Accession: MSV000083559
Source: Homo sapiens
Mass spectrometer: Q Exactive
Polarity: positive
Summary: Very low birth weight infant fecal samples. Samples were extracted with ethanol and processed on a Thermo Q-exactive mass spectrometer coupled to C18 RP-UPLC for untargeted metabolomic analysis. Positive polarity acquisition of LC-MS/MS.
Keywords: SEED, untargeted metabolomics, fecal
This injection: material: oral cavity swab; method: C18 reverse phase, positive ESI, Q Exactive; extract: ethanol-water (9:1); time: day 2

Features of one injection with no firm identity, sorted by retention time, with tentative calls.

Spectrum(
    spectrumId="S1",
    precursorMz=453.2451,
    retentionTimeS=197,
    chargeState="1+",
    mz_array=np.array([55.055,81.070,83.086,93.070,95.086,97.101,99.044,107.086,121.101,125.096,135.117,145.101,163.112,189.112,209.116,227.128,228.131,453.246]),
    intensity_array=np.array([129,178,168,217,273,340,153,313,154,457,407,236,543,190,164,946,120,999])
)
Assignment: Tentative composition C24H37O8+. This ion alone may not settle the call.
Peaks: 55.055 C4H7+; 81.070 C6H9+; 83.086 C6H11+; 93.070 C7H9+; 95.086 C7H11+; 97.101 C7H13+; 99.044 C5H7O2+; 107.086 C8H11+; 121.101 C9H13+; 125.096 C8H13O+; 135.117 C10H15+; 145.101 C11H13+; 163.112 C11H15O+; 189.112 C9H17O4+; 227.128 C12H19O4+; 453.246 precursor

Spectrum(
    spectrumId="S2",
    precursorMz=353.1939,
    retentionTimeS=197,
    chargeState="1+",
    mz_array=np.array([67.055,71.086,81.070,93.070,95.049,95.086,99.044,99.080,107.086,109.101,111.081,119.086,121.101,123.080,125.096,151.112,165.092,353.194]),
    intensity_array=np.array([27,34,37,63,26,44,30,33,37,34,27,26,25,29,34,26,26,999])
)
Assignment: The ion is C19H29O6+. This scan alone may not settle the call.
Peaks: 67.055 C5H7+; 71.086 C5H11+; 81.070 C6H9+; 93.070 C7H9+; 95.049 C6H7O+; 95.086 C7H11+; 99.044 C5H7O2+; 99.080 C6H11O+; 107.086 C8H11+; 109.101 C8H13+; 111.081 C7H11O+; 119.086 C9H11+; 121.101 C9H13+; 125.096 C8H13O+; 151.112 C10H15O+; 165.092 C10H13O2+; 353.194 precursor

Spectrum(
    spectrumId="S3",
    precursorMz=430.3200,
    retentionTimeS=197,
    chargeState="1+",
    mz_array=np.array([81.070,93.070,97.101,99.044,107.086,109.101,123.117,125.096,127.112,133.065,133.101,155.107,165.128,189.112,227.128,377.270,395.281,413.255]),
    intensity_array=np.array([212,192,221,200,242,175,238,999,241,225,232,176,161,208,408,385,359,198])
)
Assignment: Losses from the precursor: H2O + NH3 to 395.281. Small ions: 133.101 C10H13+, 123.117 C9H15+, 109.101 C8H13+, 107.086 C8H11+, 97.101 C7H13+, 93.070 C7H9+, 81.070 C6H9+.

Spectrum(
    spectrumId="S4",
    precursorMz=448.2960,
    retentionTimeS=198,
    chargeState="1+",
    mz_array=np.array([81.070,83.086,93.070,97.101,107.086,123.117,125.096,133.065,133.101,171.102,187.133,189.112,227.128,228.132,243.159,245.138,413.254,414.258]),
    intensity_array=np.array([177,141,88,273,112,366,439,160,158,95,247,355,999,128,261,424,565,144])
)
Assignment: Small ions: 133.101 C10H13+, 123.117 C9H15+, 107.086 C8H11+, 97.101 C7H13+, 93.070 C7H9+, 83.086 C6H11+, 81.070 C6H9+.

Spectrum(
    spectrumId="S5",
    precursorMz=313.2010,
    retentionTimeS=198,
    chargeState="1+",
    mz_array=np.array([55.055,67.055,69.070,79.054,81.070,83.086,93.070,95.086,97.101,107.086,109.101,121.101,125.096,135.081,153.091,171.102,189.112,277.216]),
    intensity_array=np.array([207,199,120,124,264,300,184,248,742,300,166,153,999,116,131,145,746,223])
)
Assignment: Tentative composition C17H29O5+.
Peaks: 55.055 C4H7+; 67.055 C5H7+; 69.070 C5H9+; 79.054 C6H7+; 81.070 C6H9+; 83.086 C6H11+; 93.070 C7H9+; 95.086 C7H11+; 97.101 C7H13+; 107.086 C8H11+; 109.101 C8H13+; 121.101 C9H13+; 125.096 C8H13O+; 135.081 C9H11O+; 153.091 C9H13O2+; 171.102 C9H15O3+; 189.112 C9H17O4+

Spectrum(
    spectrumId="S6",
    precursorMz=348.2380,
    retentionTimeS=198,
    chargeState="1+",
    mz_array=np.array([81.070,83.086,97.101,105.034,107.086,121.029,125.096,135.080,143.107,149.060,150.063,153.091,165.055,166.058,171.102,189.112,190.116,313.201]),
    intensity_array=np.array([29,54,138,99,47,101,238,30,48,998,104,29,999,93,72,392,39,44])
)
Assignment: Ion C17H34NO6+, likely [M+NH4]+ of C17H30O6; structure open.
Peaks: 83.086 C6H11+; 97.101 C7H13+; 105.034 C7H5O+; 107.086 C8H11+; 121.029 C7H5O2+; 125.096 C8H13O+; 143.107 C8H15O2+; 149.060 C9H9O2+; 165.055 C9H9O3+; 171.102 C9H15O3+; 189.112 C9H17O4+; 313.201 C17H29O5+ (loss of H2O + NH3)

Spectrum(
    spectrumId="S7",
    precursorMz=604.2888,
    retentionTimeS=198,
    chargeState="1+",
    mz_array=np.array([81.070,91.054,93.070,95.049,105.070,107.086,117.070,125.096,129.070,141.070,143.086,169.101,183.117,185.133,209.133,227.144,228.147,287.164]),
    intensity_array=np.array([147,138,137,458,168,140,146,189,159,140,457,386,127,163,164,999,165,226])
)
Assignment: Small ions: 169.101 C13H13+, 143.086 C11H11+, 141.070 C11H9+, 129.070 C10H9+, 117.070 C9H9+, 107.086 C8H11+, 105.070 C8H9+, 93.070 C7H9+, 91.054 C7H7+, 81.070 C6H9+.

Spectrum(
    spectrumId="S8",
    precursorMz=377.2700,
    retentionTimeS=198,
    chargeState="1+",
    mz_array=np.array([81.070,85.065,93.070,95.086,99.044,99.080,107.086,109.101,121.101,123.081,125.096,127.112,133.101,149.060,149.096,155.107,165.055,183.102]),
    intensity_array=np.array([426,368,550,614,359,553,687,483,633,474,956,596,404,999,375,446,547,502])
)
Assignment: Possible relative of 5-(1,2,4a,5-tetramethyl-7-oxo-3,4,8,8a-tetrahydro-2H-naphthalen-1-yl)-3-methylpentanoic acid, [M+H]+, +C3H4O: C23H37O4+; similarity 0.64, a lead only. Tentative formulas, best first: C23H37O4+ (100% of fragment height). Under C23H37O4+: main product ions: 183.102 C10H15O3+, 165.055 C9H9O3+, 155.107 C9H15O2+, 149.096 C10H13O+, 149.060 C9H9O2+, 133.101 C10H13+, 127.112 C8H15O+, 125.096 C8H13O+, 121.101 C9H13+, 109.101 C8H13+, 107.086 C8H11+, 99.080 C6H11O+, 99.044 C5H7O2+, 95.086 C7H11+, 93.070 C7H9+, 85.065 C5H9O+, 81.070 C6H9+.

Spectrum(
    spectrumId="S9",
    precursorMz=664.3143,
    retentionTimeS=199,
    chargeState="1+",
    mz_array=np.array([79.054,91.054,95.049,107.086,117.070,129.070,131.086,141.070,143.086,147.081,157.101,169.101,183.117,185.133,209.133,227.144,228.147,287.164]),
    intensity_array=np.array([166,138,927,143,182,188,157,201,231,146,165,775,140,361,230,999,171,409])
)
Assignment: Ion C30H50NO15+, likely [M+NH4]+ of C30H46O15; structure open. This scan alone may not settle the call.
Peaks: 79.054 C6H7+; 91.054 C7H7+; 95.049 C6H7O+; 107.086 C8H11+; 117.070 C9H9+; 129.070 C10H9+; 131.086 C10H11+; 141.070 C11H9+; 143.086 C11H11+; 147.081 C10H11O+; 157.101 C12H13+; 169.101 C13H13+; 183.117 C14H15+; 185.133 C14H17+; 209.133 C16H17+; 227.144 C16H19O+; 287.164 C18H23O3+

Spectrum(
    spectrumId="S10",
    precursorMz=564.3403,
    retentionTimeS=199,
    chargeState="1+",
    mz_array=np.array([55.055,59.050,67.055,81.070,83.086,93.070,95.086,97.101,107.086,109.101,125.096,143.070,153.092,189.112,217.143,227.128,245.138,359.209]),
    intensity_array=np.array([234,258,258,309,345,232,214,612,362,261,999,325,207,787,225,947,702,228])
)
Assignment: Ion C27H50NO11+, likely [M+NH4]+ of C27H46O11; structure open. This scan alone may not settle the call.
Peaks: 55.055 C4H7+; 59.050 C3H7O+; 67.055 C5H7+; 81.070 C6H9+; 83.086 C6H11+; 93.070 C7H9+; 95.086 C7H11+; 97.101 C7H13+; 107.086 C8H11+; 109.101 C8H13+; 125.096 C8H13O+; 143.070 C7H11O3+; 153.092 C9H13O2+; 189.112 C9H17O4+; 217.143 C11H21O4+; 227.128 C12H19O4+; 245.138 C12H21O5+; 359.209 C18H31O7+

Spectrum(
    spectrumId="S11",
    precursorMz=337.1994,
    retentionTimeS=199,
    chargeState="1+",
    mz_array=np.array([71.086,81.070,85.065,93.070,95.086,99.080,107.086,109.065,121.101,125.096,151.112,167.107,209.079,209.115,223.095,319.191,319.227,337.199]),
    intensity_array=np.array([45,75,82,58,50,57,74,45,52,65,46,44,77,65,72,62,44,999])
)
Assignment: Tentative composition C19H29O5+. This scan alone may not settle the call.
Peaks: 71.086 C5H11+; 81.070 C6H9+; 85.065 C5H9O+; 93.070 C7H9+; 95.086 C7H11+; 99.080 C6H11O+; 107.086 C8H11+; 109.065 C7H9O+; 121.101 C9H13+; 125.096 C8H13O+; 151.112 C10H15O+; 167.107 C10H15O2+; 319.191 C19H27O4+ (loss of H2O); 337.199 precursor

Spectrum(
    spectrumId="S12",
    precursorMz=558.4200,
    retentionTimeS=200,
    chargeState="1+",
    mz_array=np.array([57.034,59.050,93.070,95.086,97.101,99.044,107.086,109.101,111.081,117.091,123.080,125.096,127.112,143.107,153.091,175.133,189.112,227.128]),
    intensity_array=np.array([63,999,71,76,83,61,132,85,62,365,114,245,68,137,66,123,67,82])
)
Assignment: Likely PPG (9), CC(O)COC(C)COC(C)COC(C)COC(C)COC(C)COC(C)COC(C)COC(C)CO (C27H56O10, [M+NH4]+).
Peaks: 57.034 C3H5O+; 59.050 C3H7O+; 93.070 C7H9+; 95.086 C7H11+; 97.101 C7H13+; 99.044 C5H7O2+; 107.086 C8H11+; 109.101 C8H13+; 111.081 C7H11O+; 117.091 C6H13O2+; 125.096 C8H13O+; 127.112 C8H15O+; 143.107 C8H15O2+; 153.091 C9H13O2+; 175.133 C9H19O3+; 189.112 C9H17O4+; 227.128 C12H19O4+
Candidates for C27H56O10 [M+NH4]+, with the chance of each: PPG (9), CC(O)COC(C)COC(C)COC(C)COC(C)COC(C)COC(C)COC(C)COC(C)CO 0.90; other 0.10

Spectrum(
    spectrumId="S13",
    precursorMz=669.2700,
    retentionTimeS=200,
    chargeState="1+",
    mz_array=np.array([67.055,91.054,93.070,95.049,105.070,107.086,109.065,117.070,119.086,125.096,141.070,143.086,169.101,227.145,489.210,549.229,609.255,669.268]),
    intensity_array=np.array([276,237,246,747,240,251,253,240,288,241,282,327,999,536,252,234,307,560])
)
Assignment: Losses from the precursor: C6H12O6 to 489.210. Small ions: 169.101 C13H13+, 143.086 C11H11+, 141.070 C11H9+, 119.086 C9H11+, 117.070 C9H9+, 107.086 C8H11+, 105.070 C8H9+, 93.070 C7H9+, 91.054 C7H7+, 67.055 C5H7+.

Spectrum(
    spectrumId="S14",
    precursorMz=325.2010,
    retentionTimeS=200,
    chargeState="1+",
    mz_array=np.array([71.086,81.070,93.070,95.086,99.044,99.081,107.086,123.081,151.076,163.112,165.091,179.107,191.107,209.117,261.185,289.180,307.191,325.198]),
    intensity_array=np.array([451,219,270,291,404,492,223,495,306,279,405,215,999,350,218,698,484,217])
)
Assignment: Tentatively the lipid FA 18:4;O3 (C18H28O5, [M+H]+).
Peaks: 71.086 C5H11+; 81.070 C6H9+; 93.070 C7H9+; 95.086 C7H11+; 99.044 C5H7O2+; 99.081 C6H11O+; 107.086 C8H11+; 151.076 C9H11O2+; 163.112 C11H15O+; 165.091 C10H13O2+; 179.107 C11H15O2+; 191.107 C12H15O2+; 209.117 C12H17O3+; 261.185 C17H25O2+ (loss of CH2O2 + H2O); 289.180 C18H25O3+ (loss of 2 H2O); 307.191 C18H27O4+ (loss of H2O); 325.198 precursor

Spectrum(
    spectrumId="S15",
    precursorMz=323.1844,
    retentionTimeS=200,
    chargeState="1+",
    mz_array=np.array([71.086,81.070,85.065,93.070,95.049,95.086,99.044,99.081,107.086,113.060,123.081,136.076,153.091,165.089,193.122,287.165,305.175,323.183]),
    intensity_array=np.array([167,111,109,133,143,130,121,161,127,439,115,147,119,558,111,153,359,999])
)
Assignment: Tentative composition C18H27O5+. This scan alone may not settle the call.
Peaks: 71.086 C5H11+; 81.070 C6H9+; 85.065 C5H9O+; 93.070 C7H9+; 95.049 C6H7O+; 95.086 C7H11+; 99.044 C5H7O2+; 99.081 C6H11O+; 107.086 C8H11+; 113.060 C6H9O2+; 153.091 C9H13O2+; 193.122 C12H17O2+; 287.165 C18H23O3+ (loss of 2 H2O); 305.175 C18H25O4+ (loss of H2O); 323.183 precursor
